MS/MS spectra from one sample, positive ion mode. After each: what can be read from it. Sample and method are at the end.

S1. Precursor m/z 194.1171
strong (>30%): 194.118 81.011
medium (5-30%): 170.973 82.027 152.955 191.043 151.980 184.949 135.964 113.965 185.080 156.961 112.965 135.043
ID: Best ion formula, uncertain: C11H16NO2+. A better scan would help confirm this. Much of the strong signal is not assigned to this ion. Observed at 5.6 min.

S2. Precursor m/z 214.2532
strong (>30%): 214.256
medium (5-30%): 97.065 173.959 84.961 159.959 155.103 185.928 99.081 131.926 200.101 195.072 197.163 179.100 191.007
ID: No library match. No confident formula. Observed at 5.8 min.

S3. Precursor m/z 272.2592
strong (>30%): 272.259 [C16H34NO2+ precursor] 254.248 [C16H32NO+ (H2O lost)]
medium (5-30%): 255.252
weak (<5%): 254.295 109.102 86.059 256.246 193.141 110.072 118.083 258.995 248.004 173.012 246.066
ID: C16H34NO2+; most likely C16H33NO2 as [M+H]+. No structure assigned. (p = 0.74). Observed at 5.5 min.
Ranked candidates for C16H33NO2 [M+H]+: 3-dehydrohexadecasphinganine, CCCCCCCCCCCCCC(=O)C(N)CO (0.13); none of these (0.87)

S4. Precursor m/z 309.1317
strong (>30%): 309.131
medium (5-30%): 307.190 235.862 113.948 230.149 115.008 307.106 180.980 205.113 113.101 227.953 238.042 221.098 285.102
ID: Best ion formula, uncertain: C14H22NaO6+. This ion alone may not settle the call. Much of the strong signal is not assigned to this ion. Observed at 5.4 min.

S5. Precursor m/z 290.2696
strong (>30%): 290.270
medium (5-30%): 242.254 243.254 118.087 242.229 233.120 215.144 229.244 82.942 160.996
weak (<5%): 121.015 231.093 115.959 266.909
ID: Best ion formula, uncertain: C16H36NO3+. A better scan would help confirm this. Observed at 5.5 min.

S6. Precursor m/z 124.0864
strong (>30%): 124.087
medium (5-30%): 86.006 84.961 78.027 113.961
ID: Ion formula C6H10N3+; adduct and structure open. A better scan would help confirm this. Observed at 6.0 min.

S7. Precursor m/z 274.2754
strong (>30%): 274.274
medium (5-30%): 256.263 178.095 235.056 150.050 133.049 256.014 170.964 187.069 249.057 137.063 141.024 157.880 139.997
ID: Best ion formula, uncertain: C16H36NO2+. A better scan would help confirm this. Much of the strong signal is not assigned to this ion. Observed at 5.9 min.

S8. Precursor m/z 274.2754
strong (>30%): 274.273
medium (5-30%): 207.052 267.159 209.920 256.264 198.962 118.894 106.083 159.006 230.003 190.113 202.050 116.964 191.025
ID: Best ion formula, uncertain: C16H36NO2+. A better scan would help confirm this. Observed at 5.6 min.

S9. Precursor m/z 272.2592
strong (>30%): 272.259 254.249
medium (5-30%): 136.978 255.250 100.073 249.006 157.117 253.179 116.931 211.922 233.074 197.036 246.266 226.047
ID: Best ion formula, uncertain: C16H34NO2+. Observed at 5.6 min.

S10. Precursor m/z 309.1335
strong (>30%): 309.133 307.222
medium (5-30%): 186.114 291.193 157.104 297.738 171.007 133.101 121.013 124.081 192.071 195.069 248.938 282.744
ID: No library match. No confident formula. Mass differences fit C6H8O6 to 133.101. Low-mass fragments fit 133.101 C10H13+. Observed at 5.9 min.

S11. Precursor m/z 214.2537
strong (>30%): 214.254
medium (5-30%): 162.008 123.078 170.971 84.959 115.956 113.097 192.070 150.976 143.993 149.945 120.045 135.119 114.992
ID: Best ion formula, uncertain: C14H32N+. A better scan would help confirm this. Observed at 5.8 min.

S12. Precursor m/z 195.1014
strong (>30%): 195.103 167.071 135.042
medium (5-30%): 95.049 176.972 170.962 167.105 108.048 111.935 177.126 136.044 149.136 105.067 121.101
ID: C11H15O3+; most likely C11H14O3 as [M+H]+. No structure assigned. Observed at 6.1 min.

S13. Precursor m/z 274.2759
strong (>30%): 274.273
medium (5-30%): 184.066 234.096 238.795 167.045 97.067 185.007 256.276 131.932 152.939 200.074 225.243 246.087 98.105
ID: Best ion formula, uncertain: C16H36NO2+. A better scan would help confirm this. Observed at 5.9 min.

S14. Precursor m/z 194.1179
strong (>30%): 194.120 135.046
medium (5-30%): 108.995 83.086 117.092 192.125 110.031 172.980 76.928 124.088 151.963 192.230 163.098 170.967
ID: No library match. No confident formula. Low-mass fragments fit 83.086 C6H11+. Observed at 5.7 min.

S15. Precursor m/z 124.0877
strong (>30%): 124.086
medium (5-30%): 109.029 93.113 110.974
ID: Best ion formula, uncertain: C6H10N3+. A better scan would help confirm this. Observed at 6.0 min.

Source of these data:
Instrument: maXis 4G
Sample metadata: run type: blank
Data set: Nobel twin study blood plasma
